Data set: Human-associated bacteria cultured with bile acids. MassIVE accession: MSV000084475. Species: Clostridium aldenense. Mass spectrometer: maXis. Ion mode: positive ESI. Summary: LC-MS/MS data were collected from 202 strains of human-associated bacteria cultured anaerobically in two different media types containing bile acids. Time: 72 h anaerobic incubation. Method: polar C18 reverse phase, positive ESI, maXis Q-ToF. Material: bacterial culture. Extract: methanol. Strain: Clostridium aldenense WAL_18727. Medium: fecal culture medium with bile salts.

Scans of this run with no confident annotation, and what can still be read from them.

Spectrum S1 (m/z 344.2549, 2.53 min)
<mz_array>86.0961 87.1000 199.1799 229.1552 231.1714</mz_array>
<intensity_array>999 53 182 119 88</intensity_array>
<ion>"C5H12N+" "" "C11H23N2O+" "C11H21N2O3+" "C11H23N2O3+"</ion>
Assignment: [M+H]+ of C17H33N3O4; a weak lead is Leu-Ile-Val, CCC(C)C(NC(=O)C(N)CC(C)C)C(=O)NC(C(=O)O)C(C)C or something close to it.
Chance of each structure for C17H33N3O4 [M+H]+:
0.18 Ile-Ile-Val, CCC(C)C(N)C(=O)NC(C(=O)NC(C(=O)O)C(C)C)C(C)CC
0.07 Leu-Ile-Val, CCC(C)C(NC(=O)C(N)CC(C)C)C(=O)NC(C(=O)O)C(C)C
0.07 Ile-Leu-Val, CCC(C)C(N)C(=O)NC(CC(C)C)C(=O)NC(C(=O)O)C(C)C
0.05 Leu-Leu-Val, CC(C)CC(N)C(=O)NC(CC(C)C)C(=O)NC(C(=O)O)C(C)C
0.63 something else

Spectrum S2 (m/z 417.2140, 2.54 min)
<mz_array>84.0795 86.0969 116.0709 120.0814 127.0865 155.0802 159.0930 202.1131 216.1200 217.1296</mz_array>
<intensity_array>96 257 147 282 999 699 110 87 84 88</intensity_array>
<ion>"" "C5H12N+" "C5H10NO2+" "C8H10N+" "C6H11N2O+" "" "" "" "" "C8H17N4O3+"</ion>
Assignment: C21H29N4O5+; most likely C21H28N4O5 as [M+H]+. No structure assigned.
Chance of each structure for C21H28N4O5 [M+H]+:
0.18 NCC(=O)N1CCCC1C(=O)NC(Cc1ccccc1)C(=O)N1CCCC1C(=O)O (in silico)
0.82 something else

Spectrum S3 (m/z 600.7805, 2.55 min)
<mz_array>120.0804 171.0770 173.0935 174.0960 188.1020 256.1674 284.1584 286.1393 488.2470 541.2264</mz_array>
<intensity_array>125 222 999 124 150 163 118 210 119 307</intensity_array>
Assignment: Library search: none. No confident formula. Small ions: 120.0804 C8H10N+.

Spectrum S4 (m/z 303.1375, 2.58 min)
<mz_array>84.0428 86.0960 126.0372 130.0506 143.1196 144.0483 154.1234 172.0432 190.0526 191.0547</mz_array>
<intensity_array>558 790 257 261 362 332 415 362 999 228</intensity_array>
<ion>"" "C5H12N+" "C6H8NS+" "C5H8NO3+" "" "C6H10NOS+" "C9H16NO+" "C7H10NO2S+" "C7H12NO3S+" ""</ion>
Assignment: C13H23N2O4S+; most likely C13H22N2O4S as [M+H]+. No structure assigned. Likely class: Carboxylic acids and derivatives.

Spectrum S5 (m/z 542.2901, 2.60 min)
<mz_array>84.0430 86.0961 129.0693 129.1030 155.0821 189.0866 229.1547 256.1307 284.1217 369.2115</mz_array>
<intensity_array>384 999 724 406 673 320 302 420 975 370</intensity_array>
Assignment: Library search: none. No confident formula. Small ions: 129.1030 C6H13N2O+, 129.0693 C10H9+, 86.0961 C5H12N+.

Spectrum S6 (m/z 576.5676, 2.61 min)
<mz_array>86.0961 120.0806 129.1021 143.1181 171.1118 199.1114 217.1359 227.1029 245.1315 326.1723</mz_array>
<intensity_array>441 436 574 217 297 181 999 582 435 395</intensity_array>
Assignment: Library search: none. No confident formula. Small ions: 143.1181 C7H15N2O+, 120.0806 C8H10N+, 86.0961 C5H12N+.

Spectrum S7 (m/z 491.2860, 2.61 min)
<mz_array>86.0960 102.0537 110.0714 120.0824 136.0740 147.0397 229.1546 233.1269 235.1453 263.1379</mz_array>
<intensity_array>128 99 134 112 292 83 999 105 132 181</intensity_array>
<ion>"C5H12N+" "" "C5H8N3+" "" "" "C4H7N2O4+" "C11H21N2O3+" "" "C13H19N2O2+" "C14H19N2O3+"</ion>
Assignment: Tentative composition C25H39N4O6+.
Chance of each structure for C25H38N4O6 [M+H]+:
0.32 tyrosyl-l-valyl-l-prolyl-l-leucine, CC(C)CC(NC(=O)C1CCCN1C(=O)C(NC(=O)C(N)Cc1ccc(O)cc1)C(C)C)C(=O)O
0.68 something else

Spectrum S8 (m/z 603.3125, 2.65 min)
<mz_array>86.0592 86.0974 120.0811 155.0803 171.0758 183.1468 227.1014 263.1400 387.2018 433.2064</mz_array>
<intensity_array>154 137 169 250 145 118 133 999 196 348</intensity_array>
<ion>"C4H8NO+" "" "C8H10N+" "C5H9N5O+•" "C7H11N2O3+" "" "" "C14H19N2O3+" "" ""</ion>
Assignment: C29H43N6O8+; most likely C29H42N6O8 as [M+H]+. No structure assigned. This scan alone may not settle the call.

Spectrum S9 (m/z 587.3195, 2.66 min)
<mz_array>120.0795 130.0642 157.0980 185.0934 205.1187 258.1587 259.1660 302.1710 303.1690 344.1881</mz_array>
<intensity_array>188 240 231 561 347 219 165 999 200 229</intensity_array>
<ion>"" "C9H8N+" "C7H13N2O2+" "" "" "" "" "C13H24N3O5+" "" "C23H24N2O+•"</ion>
Assignment: C29H43N6O7+; most likely C29H42N6O7 as [M+H]+. No structure assigned. This scan alone may not settle the call.

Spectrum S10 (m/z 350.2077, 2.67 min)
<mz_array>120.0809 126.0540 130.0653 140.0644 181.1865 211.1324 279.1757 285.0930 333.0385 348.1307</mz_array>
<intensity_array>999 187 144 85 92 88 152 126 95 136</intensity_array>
<ion>"C8H10N+" "C6H8NO2+" "C9H8N+" "" "" "C12H19O3+" "" "" "" ""</ion>
Assignment: C18H28N3O4+; most likely C18H27N3O4 as [M+H]+. No structure assigned.

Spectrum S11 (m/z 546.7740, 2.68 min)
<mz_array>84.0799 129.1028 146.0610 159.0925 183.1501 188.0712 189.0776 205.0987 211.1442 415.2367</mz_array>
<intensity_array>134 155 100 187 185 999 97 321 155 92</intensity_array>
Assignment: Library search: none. No confident formula. Small ions: 129.1028 C6H13N2O+, 84.0799 C5H10N+.

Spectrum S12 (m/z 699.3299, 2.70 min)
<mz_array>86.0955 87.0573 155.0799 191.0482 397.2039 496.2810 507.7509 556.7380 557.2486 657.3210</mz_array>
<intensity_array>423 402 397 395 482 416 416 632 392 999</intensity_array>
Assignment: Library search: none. No confident formula. Neutral losses: C2H2O to 657.3210. Small ions: 86.0955 C5H12N+.

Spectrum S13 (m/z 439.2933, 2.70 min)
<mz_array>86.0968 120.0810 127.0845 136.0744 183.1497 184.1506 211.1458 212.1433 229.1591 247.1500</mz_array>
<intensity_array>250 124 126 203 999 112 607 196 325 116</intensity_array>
<ion>"C5H12N+" "C8H10N+" "" "C6H8N4+•" "C10H19N2O+" "" "" "C15H18N+" "C16H21O+" ""</ion>
Assignment: Tentative composition C22H39N4O5+. This scan alone may not settle the call.

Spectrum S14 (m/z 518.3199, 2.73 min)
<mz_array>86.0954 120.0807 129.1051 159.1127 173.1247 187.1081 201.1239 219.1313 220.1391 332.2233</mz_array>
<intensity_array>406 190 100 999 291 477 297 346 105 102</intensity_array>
<ion>"" "C8H10N+" "" "C7H15N2O2+" "" "C8H15N2O3+" "C9H17N2O3+" "" "C7H18N5O3+" "C20H30NO3+"</ion>
Assignment: C23H44N5O8+; most likely C23H43N5O8 as [M+H]+. No structure assigned. This scan alone may not settle the call.

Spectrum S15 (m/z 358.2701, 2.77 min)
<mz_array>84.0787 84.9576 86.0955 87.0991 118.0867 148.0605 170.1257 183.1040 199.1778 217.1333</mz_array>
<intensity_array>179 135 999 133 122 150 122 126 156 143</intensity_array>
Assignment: Ion formula C18H36N3O4+; adduct and structure open. This scan alone may not settle the call.

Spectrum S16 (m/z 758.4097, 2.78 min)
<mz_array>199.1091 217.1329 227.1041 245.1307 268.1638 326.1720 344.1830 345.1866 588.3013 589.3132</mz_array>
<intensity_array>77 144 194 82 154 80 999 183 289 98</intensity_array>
<ion>"" "C13H17N2O+" "C11H11N6+" "" "" "" "" "" "" ""</ion>
Assignment: C37H56N7O10+; most likely C37H55N7O10 as [M+H]+. No structure assigned. Likely class: Carboxylic acids and derivatives.
Chance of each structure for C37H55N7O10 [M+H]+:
0.22 CC(NC(=O)C(N)C(C)C)C(=O)N1CCCC1C(=O)NC(Cc1ccccc1)C(=O)N1CCCC1C(=O)NC(CCC(=O)O)C(=O)NC(C(=O)O)C(C)C (in silico)
0.78 something else

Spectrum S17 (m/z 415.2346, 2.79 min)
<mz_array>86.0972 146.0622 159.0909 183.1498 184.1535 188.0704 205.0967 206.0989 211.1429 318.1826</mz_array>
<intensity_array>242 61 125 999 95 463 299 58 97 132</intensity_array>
<ion>"C5H12N+" "" "C10H11N2+" "C10H19N2O+" "" "C11H10NO2+" "C11H13N2O2+" "" "C11H19N2O2+" ""</ion>
Assignment: [M+H]+ of C22H30N4O4; a weak lead is CC(C)CC(NC(=O)C1CCCN1)C(=O)NC(Cc1c[nH]c2ccccc12)C(=O)O or something close to it.
Chance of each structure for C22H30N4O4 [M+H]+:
0.27 CC(C)CC(NC(=O)C1CCCN1)C(=O)NC(Cc1c[nH]c2ccccc12)C(=O)O
0.20 CCC(C)C(NC(=O)C1CCCN1)C(=O)NC(Cc1c[nH]c2ccccc12)C(=O)O
0.53 something else

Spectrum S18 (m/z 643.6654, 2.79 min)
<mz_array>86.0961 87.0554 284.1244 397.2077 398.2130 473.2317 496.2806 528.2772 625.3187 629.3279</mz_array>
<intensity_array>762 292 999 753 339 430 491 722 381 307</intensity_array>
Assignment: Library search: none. No confident formula. Small ions: 87.0554 C3H7N2O+, 86.0961 C5H12N+.

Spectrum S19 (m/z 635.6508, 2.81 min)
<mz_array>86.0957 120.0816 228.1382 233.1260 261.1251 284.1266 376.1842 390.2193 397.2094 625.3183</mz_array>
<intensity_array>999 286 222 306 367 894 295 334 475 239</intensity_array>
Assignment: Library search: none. No confident formula. Small ions: 120.0816 C8H10N+, 86.0957 C5H12N+.

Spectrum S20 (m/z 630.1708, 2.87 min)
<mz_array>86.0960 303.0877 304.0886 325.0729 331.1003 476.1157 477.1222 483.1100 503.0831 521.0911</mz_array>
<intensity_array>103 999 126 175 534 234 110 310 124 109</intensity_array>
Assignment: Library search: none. No confident formula. Small ions: 86.0960 C5H12N+.

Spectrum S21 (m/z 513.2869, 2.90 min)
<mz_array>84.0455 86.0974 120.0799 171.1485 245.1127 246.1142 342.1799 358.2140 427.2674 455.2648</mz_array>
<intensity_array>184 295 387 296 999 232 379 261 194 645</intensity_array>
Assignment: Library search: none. No confident formula. Small ions: 120.0799 C8H10N+.

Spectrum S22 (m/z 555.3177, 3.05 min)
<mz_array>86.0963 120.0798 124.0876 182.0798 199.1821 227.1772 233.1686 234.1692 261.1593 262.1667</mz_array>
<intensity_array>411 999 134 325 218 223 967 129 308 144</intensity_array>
<ion>"C5H12N+" "C8H10N+" "C6H10N3+" "C7H10N4O2+•" "" "" "" "" "C15H21N2O2+" "C15H22N2O2+•"</ion>
Assignment: Tentative composition C30H43N4O6+.

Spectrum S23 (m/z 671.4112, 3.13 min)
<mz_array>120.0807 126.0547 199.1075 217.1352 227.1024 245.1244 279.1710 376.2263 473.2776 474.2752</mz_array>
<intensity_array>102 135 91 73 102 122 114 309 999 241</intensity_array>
<ion>"C8H10N+" "C6H8NO2+" "C9H15N2O3+" "" "C10H15N2O4+" "C9H17N4O4+" "C15H23N2O3+" "C25H30NO2+" "C25H37N4O5+" ""</ion>
Assignment: Tentative composition C35H55N6O7+. This scan alone may not settle the call.
Chance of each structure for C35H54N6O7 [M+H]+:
0.25 CC(C)CC(NC(=O)C(Cc1ccccc1)NC(=O)C1CCCN1C(=O)C1CCCN1C(=O)C(NC(=O)C(N)C(C)C)C(C)C)C(=O)O
0.75 something else

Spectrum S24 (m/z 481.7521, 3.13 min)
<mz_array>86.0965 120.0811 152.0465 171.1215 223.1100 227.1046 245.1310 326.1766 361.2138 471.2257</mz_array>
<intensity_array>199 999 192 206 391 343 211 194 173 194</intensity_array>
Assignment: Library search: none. No confident formula. Small ions: 120.0811 C8H10N+, 86.0965 C5H12N+.

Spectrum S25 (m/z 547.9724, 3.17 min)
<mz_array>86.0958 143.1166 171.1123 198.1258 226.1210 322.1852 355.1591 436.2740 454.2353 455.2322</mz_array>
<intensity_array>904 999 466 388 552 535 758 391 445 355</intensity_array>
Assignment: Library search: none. No confident formula. Small ions: 86.0958 C5H12N+.

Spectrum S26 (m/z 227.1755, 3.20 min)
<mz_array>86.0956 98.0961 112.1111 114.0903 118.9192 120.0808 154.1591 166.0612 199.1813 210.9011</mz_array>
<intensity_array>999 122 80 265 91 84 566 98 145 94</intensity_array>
<ion>"C5H12N+" "C6H12N+" "C7H14N+" "" "" "C8H10N+" "C10H20N+ loss of C2H3NO2" "" "C11H23N2O+ loss of CO" ""</ion>
Assignment: C12H23N2O2+; most likely C12H22N2O2 as [M+H]+. No structure assigned.

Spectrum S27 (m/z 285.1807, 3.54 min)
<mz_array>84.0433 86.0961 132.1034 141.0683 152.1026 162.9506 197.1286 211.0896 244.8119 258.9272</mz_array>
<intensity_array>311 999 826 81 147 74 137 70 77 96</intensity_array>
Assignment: Tentative composition C14H25N2O4+.

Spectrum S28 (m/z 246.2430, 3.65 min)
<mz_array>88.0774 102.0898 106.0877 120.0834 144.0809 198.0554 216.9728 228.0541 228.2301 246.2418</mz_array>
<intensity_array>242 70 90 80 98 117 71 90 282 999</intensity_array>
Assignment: Tentative composition C14H32NO2+.

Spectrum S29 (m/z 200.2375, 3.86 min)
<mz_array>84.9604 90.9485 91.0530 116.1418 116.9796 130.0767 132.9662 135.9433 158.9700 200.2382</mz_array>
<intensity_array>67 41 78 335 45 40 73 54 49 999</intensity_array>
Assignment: Tentative composition C13H30N+.

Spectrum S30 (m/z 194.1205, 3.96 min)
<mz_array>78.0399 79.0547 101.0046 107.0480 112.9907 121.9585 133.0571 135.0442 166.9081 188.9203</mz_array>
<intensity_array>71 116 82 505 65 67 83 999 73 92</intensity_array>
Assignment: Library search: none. No confident formula.

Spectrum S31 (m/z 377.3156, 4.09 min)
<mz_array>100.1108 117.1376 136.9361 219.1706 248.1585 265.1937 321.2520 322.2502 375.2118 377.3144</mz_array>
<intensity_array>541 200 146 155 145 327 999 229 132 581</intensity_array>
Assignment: Tentative composition C23H41N2O2+. This scan alone may not settle the call.

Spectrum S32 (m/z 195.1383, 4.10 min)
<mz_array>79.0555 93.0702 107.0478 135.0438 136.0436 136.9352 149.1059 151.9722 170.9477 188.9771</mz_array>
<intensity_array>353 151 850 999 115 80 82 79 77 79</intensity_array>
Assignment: Tentative composition C12H19O2+.

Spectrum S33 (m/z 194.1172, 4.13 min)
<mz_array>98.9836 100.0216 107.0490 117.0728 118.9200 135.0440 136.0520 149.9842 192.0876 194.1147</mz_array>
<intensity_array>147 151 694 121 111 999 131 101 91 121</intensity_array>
<ion>"" "" "C7H7O+ loss of C4H9NO" "" "" "C8H7O2+ loss of C3H9N" "C8H8O2+•" "" "" ""</ion>
Assignment: Tentative composition C11H16NO2+. This scan alone may not settle the call.

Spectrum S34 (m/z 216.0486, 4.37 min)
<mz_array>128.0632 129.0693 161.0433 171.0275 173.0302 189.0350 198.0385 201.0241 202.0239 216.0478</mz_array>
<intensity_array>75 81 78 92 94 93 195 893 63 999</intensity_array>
<ion>"" "C10H9+ loss of C2HNOS" "" "" "C10H7NS+•" "" "" "C11H7NOS+•" "" "C12H10NOS+ precursor"</ion>
Assignment: C12H10NOS+; most likely C12H9NOS as [M+H]+. No structure assigned. This scan alone may not settle the call.
